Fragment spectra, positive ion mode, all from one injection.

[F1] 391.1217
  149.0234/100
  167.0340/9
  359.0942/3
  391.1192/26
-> Likely formula C14H24O11 ([M+Na]+, ion C14H24NaO11+). This ion alone may not settle the call. Confidence 0.81. It comes off at 115 s.
Fragment ions: 149.0234 = C8H5O3+; 167.0340 = C8H7O4+; 391.1192 = precursor

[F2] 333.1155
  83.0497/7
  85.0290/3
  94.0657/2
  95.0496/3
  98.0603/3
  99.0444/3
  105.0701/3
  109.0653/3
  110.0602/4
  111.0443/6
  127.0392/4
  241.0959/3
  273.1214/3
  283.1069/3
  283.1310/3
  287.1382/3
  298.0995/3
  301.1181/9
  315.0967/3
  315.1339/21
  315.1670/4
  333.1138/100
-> Fragments with one fitting formula: 127.0392 C6H7O3+, 111.0443 C6H7O2+, 110.0602 C6H8NO+, 109.0653 C7H9O+, 105.0701 C8H9+, 99.0444 C5H7O2+, 98.0603 C5H8NO+, 95.0496 C6H7O+, 94.0657 C6H8N+, 85.0290 C4H5O2+, 83.0497 C5H7O+. Formula: undetermined. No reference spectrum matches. It comes off at 161 s.

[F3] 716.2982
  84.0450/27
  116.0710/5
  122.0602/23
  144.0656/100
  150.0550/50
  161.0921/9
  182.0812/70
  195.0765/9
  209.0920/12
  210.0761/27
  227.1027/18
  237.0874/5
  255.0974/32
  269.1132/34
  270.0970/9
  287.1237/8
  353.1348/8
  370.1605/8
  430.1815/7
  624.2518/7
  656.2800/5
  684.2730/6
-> Tentative composition C30H46N5O15+. Confidence 0.54. It comes off at 270 s.
Fragment ions: 84.0450 = C4H6NO+; 116.0710 = C5H10NO2+; 122.0602 = C7H8NO+; 144.0656 = C6H10NO3+; 150.0550 = C8H8NO2+; 161.0921 = C6H13N2O3+; 182.0812 = C9H12NO3+; 195.0765 = C9H11N2O3+; 209.0920 = C10H13N2O3+; 210.0761 = C10H12NO4+; 227.1027 = C10H15N2O4+; 237.0874 = C11H13N2O4+; 255.0974 = C11H15N2O5+; 269.1132 = C12H17N2O5+; 353.1348 = C16H21N2O7+; 370.1605 = C28H20N+; 624.2518 = C27H38N5O12+; 656.2800 = C28H42N5O13+; 684.2730 = C29H42N5O14+

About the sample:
Source given for the study: environmental samples
MS platform: Q Exactive
Preparation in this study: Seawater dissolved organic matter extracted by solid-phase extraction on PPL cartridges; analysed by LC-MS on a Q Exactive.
Material: seawater dissolved organic matter
Setting: California Current Ecosystem, open ocean
Extract: solid-phase extraction, PPL cartridge
Dataset: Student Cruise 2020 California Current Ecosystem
